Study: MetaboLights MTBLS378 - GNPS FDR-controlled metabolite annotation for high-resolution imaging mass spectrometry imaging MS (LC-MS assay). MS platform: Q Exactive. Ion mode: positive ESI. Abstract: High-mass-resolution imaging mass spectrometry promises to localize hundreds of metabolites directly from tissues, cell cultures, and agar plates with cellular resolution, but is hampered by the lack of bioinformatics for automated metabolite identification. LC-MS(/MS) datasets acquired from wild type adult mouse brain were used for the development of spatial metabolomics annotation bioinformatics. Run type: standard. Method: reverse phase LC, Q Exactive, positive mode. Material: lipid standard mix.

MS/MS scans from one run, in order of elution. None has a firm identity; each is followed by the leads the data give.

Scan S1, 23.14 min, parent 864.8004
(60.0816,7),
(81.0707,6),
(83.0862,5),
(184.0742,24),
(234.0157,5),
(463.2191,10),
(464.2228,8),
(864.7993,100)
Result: Small ions: 83.0862 C6H11+, 81.0707 C6H9+, 60.0816 C3H10N+.

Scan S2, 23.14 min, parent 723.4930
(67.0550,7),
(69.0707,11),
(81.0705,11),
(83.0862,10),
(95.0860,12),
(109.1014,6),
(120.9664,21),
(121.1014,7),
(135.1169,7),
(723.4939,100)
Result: Tentative composition C39H73NaO8P+. Estimated probability 0.81.
Fragment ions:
- 67.0550 C5H7+
- 69.0707 C5H9+
- 81.0705 C6H9+
- 83.0862 C6H11+
- 95.0860 C7H11+
- 109.1014 C8H13+
- 121.1014 C9H13+
- 135.1169 C10H15+
- 723.4939 precursor

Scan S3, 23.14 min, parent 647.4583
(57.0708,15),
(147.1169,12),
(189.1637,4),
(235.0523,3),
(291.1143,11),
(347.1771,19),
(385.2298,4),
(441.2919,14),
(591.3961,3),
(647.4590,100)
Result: [M+H]+ of C42H63O3P; a weak lead is Irgafos 168, CC(C)(C)c1ccc(OP(Oc2ccc(C(C)(C)C)cc2C(C)(C)C)Oc2ccc(C(C)(C)C)cc2C(C)(C)C)c(C(C)(C)C)c1 or something close to it. Estimated probability 0.61.
Fragment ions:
- 57.0708 C4H9+
- 147.1169 C11H15+
- 189.1637 C14H21+
- 235.0523 C12H12O3P+
- 347.1771 C20H28O3P+
- 647.4590 precursor
Structure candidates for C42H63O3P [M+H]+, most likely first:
- Irgafos 168, CC(C)(C)c1ccc(OP(Oc2ccc(C(C)(C)C)cc2C(C)(C)C)Oc2ccc(C(C)(C)C)cc2C(C)(C)C)c(C(C)(C)C)c1, p=0.50
- tris(3,5-ditert-butylphenyl) phosphite, CC(C)(C)c1cc(OP(Oc2cc(C(C)(C)C)cc(C(C)(C)C)c2)Oc2cc(C(C)(C)C)cc(C(C)(C)C)c2)cc(C(C)(C)C)c1, p=0.04
- not listed, p=0.46

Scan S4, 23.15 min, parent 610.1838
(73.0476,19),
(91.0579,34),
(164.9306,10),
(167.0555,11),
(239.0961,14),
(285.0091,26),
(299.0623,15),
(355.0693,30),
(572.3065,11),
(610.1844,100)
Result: Likely siloxane background ion. Estimated probability 0.95.

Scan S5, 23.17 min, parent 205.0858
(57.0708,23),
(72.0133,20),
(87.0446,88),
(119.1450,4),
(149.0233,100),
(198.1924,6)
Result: [M+H-H2O]+ of C12H14O4; probably Monobutyl phthalate, CCCCOC(=O)c1ccccc1C(=O)O or a near isomer. Estimated probability 0.81.
Fragment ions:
- 57.0708 C4H9+
- 87.0446 C4H7O2+
- 149.0233 C8H5O3+ (C4H8 lost)
Structure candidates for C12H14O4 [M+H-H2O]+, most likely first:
- Monobutyl phthalate, CCCCOC(=O)c1ccccc1C(=O)O, p=0.41
- not listed, p=0.59

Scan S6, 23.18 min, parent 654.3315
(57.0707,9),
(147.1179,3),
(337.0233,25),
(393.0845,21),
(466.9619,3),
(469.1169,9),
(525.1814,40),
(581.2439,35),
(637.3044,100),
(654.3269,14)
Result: Tentative composition C33H54NO8P2+.

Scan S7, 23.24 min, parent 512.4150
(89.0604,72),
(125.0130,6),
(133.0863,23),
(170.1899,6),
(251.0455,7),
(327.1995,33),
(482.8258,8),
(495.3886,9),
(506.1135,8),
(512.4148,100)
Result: Tentative composition C26H58NO8+. A better scan would help confirm this. Estimated probability 0.78.
Fragment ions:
- 89.0604 C4H9O2+
- 133.0863 C6H13O3+
- 512.4148 precursor
Structure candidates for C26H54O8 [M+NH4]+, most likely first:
- Dodecylheptaglycol, CCCCCCCCCCCCOCCOCCOCCOCCOCCOCCOCCO, p=0.11
- CCCCCCCCCCC(C)OCCOCCOCCOCCOCCOCCOCCO (in silico), p=0.03
- not listed, p=0.86

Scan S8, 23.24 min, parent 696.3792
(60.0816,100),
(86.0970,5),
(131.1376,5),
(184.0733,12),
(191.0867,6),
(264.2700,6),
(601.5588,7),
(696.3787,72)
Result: Candidate ion formulas, none certain: C32H58NO15+ (81% of fragment height). Under C32H58NO15+: peaks explained: 264.2700 C18H34N+, 191.0867 C15H11+.

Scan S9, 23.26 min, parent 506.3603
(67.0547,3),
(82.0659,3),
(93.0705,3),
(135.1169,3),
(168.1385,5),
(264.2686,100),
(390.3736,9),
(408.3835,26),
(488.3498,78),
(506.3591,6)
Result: Composition C26H53NO6P+; not identified further.

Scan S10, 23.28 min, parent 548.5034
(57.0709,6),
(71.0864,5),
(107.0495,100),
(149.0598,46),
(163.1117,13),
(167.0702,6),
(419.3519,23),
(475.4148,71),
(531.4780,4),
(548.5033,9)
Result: [M+NH4]+ of C35H62O3; probably Irganox 1076, CCCCCCCCCCCCCCCCCCOC(=O)CCc1cc(C(C)(C)C)c(O)c(C(C)(C)C)c1 or a near isomer. Estimated probability 0.72.
Fragment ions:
- 57.0709 C4H9+
- 71.0864 C5H11+
- 107.0495 C7H7O+
- 149.0598 C9H9O2+
- 163.1117 C11H15O+
- 167.0702 C9H11O3+
- 475.4148 C31H55O3+ (C4H11N lost)
- 548.5033 precursor
Structure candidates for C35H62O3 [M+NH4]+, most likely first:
- Irganox 1076, CCCCCCCCCCCCCCCCCCOC(=O)CCc1cc(C(C)(C)C)c(O)c(C(C)(C)C)c1, p=0.72
- octadecyl 3-(2,3-ditert-butyl-4-hydroxyphenyl)propanoate, CCCCCCCCCCCCCCCCCCOC(=O)CCc1ccc(O)c(C(C)(C)C)c1C(C)(C)C, p=0.05
- not listed, p=0.23

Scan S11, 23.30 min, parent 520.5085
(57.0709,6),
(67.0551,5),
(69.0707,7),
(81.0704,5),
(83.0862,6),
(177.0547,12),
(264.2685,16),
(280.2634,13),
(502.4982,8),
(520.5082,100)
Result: Composition C34H66NO2+; not identified further. Estimated probability 0.99.
Fragment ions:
- 57.0709 C4H9+
- 67.0551 C5H7+
- 69.0707 C5H9+
- 81.0704 C6H9+
- 83.0862 C6H11+
- 520.5082 precursor

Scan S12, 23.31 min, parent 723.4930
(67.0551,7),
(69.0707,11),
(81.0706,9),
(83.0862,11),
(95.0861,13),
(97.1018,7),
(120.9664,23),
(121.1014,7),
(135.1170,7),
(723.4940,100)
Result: Tentative composition C39H73NaO8P+. Estimated probability 0.81.
Fragment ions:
- 67.0551 C5H7+
- 69.0707 C5H9+
- 81.0706 C6H9+
- 83.0862 C6H11+
- 95.0861 C7H11+
- 97.1018 C7H13+
- 121.1014 C9H13+
- 135.1170 C10H15+
- 723.4940 precursor

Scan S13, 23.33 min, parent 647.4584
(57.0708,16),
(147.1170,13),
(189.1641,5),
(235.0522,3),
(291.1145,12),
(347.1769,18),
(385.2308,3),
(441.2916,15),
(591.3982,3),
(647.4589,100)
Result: Ion C42H64O3P+, likely [M+H]+ of C42H63O3P; structure open. Estimated probability 0.95.
Fragment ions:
- 57.0708 C4H9+
- 147.1170 C11H15+
- 189.1641 C14H21+
- 235.0522 C12H12O3P+
- 291.1145 C16H20O3P+
- 591.3982 C38H56O3P+ (C4H8 lost)
- 647.4589 precursor
Structure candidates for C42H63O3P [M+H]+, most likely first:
- Irgafos 168, CC(C)(C)c1ccc(OP(Oc2ccc(C(C)(C)C)cc2C(C)(C)C)Oc2ccc(C(C)(C)C)cc2C(C)(C)C)c(C(C)(C)C)c1, p=0.30
- tris(3,5-ditert-butylphenyl) phosphite, CC(C)(C)c1cc(OP(Oc2cc(C(C)(C)C)cc(C(C)(C)C)c2)Oc2cc(C(C)(C)C)cc(C(C)(C)C)c2)cc(C(C)(C)C)c1, p=0.07
- not listed, p=0.63

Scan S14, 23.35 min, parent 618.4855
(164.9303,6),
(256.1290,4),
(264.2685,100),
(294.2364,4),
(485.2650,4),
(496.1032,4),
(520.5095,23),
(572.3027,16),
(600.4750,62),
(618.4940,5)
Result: Composition C34H69NO6P+; not identified further.

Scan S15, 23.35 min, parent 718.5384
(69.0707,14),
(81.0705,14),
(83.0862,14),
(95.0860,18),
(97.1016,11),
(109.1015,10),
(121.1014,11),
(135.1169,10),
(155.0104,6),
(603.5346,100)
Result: Composition C39H77NO8P+; not identified further.

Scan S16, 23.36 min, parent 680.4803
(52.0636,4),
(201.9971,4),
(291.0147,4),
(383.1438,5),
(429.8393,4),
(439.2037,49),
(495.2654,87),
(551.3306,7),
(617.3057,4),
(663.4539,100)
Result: [M+NH4]+ of C42H63O4P, probably Tris(2,4-di-tert-butylphenyl)phosphate, CC(C)(C)c1ccc(OP(=O)(Oc2ccc(C(C)(C)C)cc2C(C)(C)C)Oc2ccc(C(C)(C)C)cc2C(C)(C)C)c(C(C)(C)C)c1. Estimated probability 0.74.
Fragment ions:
- 383.1438 C22H24O4P+
- 439.2037 C26H32O4P+
- 551.3306 C34H48O4P+
- 663.4539 C42H64O4P+ (NH3 lost)
Structure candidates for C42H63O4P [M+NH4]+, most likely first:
- Tris(2,4-di-tert-butylphenyl)phosphate, CC(C)(C)c1ccc(OP(=O)(Oc2ccc(C(C)(C)C)cc2C(C)(C)C)Oc2ccc(C(C)(C)C)cc2C(C)(C)C)c(C(C)(C)C)c1, p=0.74
- not listed, p=0.26

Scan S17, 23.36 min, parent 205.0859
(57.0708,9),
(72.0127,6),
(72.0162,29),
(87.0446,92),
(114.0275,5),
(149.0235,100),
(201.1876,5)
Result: [M+H-H2O]+ of C12H14O4; probably Monobutyl phthalate, CCCCOC(=O)c1ccccc1C(=O)O or a near isomer. Estimated probability 0.80.
Fragment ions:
- 57.0708 C4H9+
- 87.0446 C4H7O2+
- 149.0235 C8H5O3+ (C4H8 lost)
Structure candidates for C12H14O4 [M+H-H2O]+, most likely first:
- Monobutyl phthalate, CCCCOC(=O)c1ccccc1C(=O)O, p=0.40
- not listed, p=0.60

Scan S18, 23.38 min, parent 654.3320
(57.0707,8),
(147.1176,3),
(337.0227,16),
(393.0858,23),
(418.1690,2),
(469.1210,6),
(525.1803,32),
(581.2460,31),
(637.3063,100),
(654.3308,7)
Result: [M+NH4]+ of C33H50O8P2; a weak lead is CC(C)(C)c1ccc(OP2(=O)OCC3(CO2)COP(=O)(Oc2ccc(C(C)(C)C)cc2C(C)(C)C)OC3)c(C(C)(C)C)c1 or something close to it. Estimated probability 0.50.
Fragment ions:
- 57.0707 C4H9+
- 469.1210 C21H27O8P2+
- 525.1803 C25H35O8P2+
- 581.2460 C29H43O8P2+ (C4H11N lost)
- 637.3063 C33H51O8P2+ (NH3 lost)
- 654.3308 precursor
Structure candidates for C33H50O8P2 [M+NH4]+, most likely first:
- CC(C)(C)c1ccc(OP2(=O)OCC3(CO2)COP(=O)(Oc2ccc(C(C)(C)C)cc2C(C)(C)C)OC3)c(C(C)(C)C)c1, p=0.37
- not listed, p=0.63

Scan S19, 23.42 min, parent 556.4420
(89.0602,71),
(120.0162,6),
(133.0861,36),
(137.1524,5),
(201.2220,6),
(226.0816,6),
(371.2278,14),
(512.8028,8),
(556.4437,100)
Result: [M+NH4]+ of C28H58O9; a weak lead is Octaethylene glycol monododecyl ether, CCCCCCCCCCCCOCCOCCOCCOCCOCCOCCOCCOCCO or something close to it. Estimated probability 0.52.
Fragment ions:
- 89.0602 C4H9O2+
- 133.0861 C6H13O3+
- 201.2220 C13H29O+
- 371.2278 C16H35O9+
- 556.4437 precursor
Structure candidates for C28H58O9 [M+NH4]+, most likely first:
- Octaethylene glycol monododecyl ether, CCCCCCCCCCCCOCCOCCOCCOCCOCCOCCOCCOCCO, p=0.41
- not listed, p=0.59

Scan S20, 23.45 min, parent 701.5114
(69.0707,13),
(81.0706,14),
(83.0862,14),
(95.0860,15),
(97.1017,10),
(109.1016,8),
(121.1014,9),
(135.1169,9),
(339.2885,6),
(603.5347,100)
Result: Composition C39H74O8P+; not identified further.

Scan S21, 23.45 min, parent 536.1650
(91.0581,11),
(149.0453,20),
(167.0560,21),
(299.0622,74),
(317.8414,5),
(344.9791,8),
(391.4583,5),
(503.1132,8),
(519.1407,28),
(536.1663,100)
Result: Likely siloxane background ion. Estimated probability 0.95.

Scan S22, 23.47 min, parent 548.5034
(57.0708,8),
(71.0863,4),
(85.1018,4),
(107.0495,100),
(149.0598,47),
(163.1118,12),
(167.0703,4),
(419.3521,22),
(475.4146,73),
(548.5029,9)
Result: [M+NH4]+ of C35H62O3; probably Irganox 1076, CCCCCCCCCCCCCCCCCCOC(=O)CCc1cc(C(C)(C)C)c(O)c(C(C)(C)C)c1 or a near isomer. Estimated probability 0.72.
Fragment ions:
- 57.0708 C4H9+
- 71.0863 C5H11+
- 107.0495 C7H7O+
- 149.0598 C9H9O2+
- 163.1118 C11H15O+
- 167.0703 C9H11O3+
- 419.3521 C27H47O3+
- 475.4146 C31H55O3+ (C4H11N lost)
- 548.5029 precursor
Structure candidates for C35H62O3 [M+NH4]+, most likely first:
- Irganox 1076, CCCCCCCCCCCCCCCCCCOC(=O)CCc1cc(C(C)(C)C)c(O)c(C(C)(C)C)c1, p=0.72
- octadecyl 3-(2,3-ditert-butyl-4-hydroxyphenyl)propanoate, CCCCCCCCCCCCCCCCCCOC(=O)CCc1ccc(O)c(C(C)(C)C)c1C(C)(C)C, p=0.05
- not listed, p=0.23

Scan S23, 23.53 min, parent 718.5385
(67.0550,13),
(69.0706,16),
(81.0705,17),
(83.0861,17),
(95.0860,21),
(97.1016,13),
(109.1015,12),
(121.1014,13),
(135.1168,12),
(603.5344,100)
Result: Composition C39H77NO8P+; not identified further. Class: Glycerophospholipids. Estimated probability 0.99.
Fragment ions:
- 67.0550 C5H7+
- 69.0706 C5H9+
- 81.0705 C6H9+
- 83.0861 C6H11+
- 95.0860 C7H11+
- 97.1016 C7H13+
- 109.1015 C8H13+
- 121.1014 C9H13+
- 135.1168 C10H15+

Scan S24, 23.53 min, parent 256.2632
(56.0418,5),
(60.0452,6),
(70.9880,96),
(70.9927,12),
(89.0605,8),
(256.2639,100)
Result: Tentative composition C16H34NO+. Much of the strong signal is not assigned to this ion.

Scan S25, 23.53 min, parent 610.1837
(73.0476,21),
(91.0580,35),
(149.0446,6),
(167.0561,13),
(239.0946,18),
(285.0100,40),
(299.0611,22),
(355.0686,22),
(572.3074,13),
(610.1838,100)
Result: Likely siloxane background ion. Estimated probability 0.95.

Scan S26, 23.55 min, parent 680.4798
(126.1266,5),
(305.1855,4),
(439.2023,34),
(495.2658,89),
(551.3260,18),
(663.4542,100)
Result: [M+NH4]+ of C42H63O4P, probably Tris(2,4-di-tert-butylphenyl)phosphate, CC(C)(C)c1ccc(OP(=O)(Oc2ccc(C(C)(C)C)cc2C(C)(C)C)Oc2ccc(C(C)(C)C)cc2C(C)(C)C)c(C(C)(C)C)c1.

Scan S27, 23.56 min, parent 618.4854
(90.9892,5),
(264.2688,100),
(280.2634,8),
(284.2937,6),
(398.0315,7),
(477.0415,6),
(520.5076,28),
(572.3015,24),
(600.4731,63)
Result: Composition C34H69NO6P+; not identified further. A better scan would help confirm this.

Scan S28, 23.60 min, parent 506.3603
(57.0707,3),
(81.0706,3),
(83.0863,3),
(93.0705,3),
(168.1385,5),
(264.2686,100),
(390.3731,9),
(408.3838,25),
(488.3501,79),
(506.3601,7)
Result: Probably CerP 26:1;O2, C26H52NO6P, as [M+H]+. Estimated probability 0.81.
Fragment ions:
- 168.1385 C10H18NO+
- 264.2686 C18H34N+
- 408.3838 C26H50NO2+ (H3PO4 lost)
- 488.3501 C26H51NO5P+ (H2O lost)
- 506.3601 precursor

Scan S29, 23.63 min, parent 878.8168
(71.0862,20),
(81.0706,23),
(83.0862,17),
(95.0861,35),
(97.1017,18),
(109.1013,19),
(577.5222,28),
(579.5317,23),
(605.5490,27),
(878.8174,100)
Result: Small ions: 109.1013 C8H13+, 97.1017 C7H13+, 95.0861 C7H11+, 83.0862 C6H11+, 81.0706 C6H9+, 71.0862 C5H11+.

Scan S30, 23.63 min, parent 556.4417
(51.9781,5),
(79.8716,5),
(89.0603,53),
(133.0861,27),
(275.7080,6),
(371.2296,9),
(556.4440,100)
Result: [M+NH4]+ of C28H58O9; a weak lead is Octaethylene glycol monododecyl ether, CCCCCCCCCCCCOCCOCCOCCOCCOCCOCCOCCOCCO or something close to it. Class: Organooxygen compounds. Estimated probability 0.52.
Fragment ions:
- 89.0603 C4H9O2+
- 133.0861 C6H13O3+
- 371.2296 C16H35O9+
- 556.4440 precursor
Structure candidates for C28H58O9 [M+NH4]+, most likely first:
- Octaethylene glycol monododecyl ether, CCCCCCCCCCCCOCCOCCOCCOCCOCCOCCOCCOCCO, p=0.41
- not listed, p=0.59

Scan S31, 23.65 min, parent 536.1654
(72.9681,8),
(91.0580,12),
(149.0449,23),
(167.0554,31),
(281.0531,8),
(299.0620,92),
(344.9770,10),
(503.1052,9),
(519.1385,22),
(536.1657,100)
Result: Likely siloxane background ion. Estimated probability 0.95.

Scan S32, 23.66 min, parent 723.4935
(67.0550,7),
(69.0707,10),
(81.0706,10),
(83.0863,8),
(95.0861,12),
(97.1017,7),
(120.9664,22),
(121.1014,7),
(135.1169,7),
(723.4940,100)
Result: Tentative composition C39H73NaO8P+. Estimated probability 0.81.
Fragment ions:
- 67.0550 C5H7+
- 69.0707 C5H9+
- 81.0706 C6H9+
- 83.0863 C6H11+
- 95.0861 C7H11+
- 97.1017 C7H13+
- 121.1014 C9H13+
- 135.1169 C10H15+
- 723.4940 precursor

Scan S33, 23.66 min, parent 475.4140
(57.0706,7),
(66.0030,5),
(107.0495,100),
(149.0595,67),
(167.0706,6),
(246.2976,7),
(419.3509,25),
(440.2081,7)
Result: [M+H]+ of C31H54O3; a weak lead is octadecyl 3-(3-tert-butyl-4-hydroxyphenyl)propanoate, CCCCCCCCCCCCCCCCCCOC(=O)CCc1ccc(O)c(C(C)(C)C)c1 or something close to it. A better scan would help confirm this. Estimated probability 0.66.
Fragment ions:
- 57.0706 C4H9+
- 107.0495 C7H7O+
- 149.0595 C9H9O2+
- 167.0706 C9H11O3+
Structure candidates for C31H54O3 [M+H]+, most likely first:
- octadecyl 3-(3-tert-butyl-4-hydroxyphenyl)propanoate, CCCCCCCCCCCCCCCCCCOC(=O)CCc1ccc(O)c(C(C)(C)C)c1, p=0.66
- tetradecyl 3-(3,5-ditert-butyl-4-hydroxyphenyl)propanoate, CCCCCCCCCCCCCCOC(=O)CCc1cc(C(C)(C)C)c(O)c(C(C)(C)C)c1, p=0.04
- not listed, p=0.30

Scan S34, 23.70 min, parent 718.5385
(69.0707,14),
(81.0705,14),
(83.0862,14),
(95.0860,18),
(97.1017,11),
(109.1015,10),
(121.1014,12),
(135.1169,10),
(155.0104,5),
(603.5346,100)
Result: Composition C39H77NO8P+; not identified further.
